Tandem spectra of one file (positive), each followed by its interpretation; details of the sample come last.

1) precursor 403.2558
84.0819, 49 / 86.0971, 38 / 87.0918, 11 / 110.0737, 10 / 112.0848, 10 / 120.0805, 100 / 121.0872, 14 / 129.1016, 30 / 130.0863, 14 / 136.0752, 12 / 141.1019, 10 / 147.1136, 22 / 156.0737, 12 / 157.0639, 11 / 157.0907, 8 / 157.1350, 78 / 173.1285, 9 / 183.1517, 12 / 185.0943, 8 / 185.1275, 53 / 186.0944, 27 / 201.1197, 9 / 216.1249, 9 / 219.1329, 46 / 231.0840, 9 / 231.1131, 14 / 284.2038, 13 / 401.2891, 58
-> Ion C18H35N4O6+, likely [M+H]+ of C18H34N4O6; structure open. Eluted at 1.3 min.

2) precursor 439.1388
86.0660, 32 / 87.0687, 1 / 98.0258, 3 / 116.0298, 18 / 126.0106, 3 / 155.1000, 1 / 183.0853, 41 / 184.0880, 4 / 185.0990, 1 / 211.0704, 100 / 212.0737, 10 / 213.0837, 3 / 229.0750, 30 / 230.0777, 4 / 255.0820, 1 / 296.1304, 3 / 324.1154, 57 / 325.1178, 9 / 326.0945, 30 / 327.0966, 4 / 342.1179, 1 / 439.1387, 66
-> Formula candidates: C16H27N2O10S+ 0.11. Eluted at 2.6 min.

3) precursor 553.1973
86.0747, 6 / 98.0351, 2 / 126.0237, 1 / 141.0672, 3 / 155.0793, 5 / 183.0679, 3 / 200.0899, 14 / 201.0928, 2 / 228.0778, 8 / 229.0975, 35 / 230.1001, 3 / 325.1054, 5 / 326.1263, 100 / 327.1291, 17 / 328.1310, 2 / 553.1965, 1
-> Formula candidates: C27H34N2NaO7S+ 0.09. Eluted at 2.6 min.

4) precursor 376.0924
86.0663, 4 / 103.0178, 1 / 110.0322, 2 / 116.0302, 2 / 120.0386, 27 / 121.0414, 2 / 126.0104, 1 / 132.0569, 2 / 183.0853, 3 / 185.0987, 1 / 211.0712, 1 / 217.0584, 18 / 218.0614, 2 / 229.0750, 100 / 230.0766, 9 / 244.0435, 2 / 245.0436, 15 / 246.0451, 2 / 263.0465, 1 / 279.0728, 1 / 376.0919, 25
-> Formula candidates: C18H16F2N3O2S+ 0.09. Eluted at 2.6 min.

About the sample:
Species named by the depositors: Homo sapiens
Acquired on: maXis
Extract: SPE, 100% methanol elution
Setting: aerobic
Strain: Gemella sanguinis M325
Medium: tryptic soy broth
Material: culture supernatant
Method: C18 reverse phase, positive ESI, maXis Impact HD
Data set: HMP cultures full set
Tags: bacteria, cultures, gut
Accession: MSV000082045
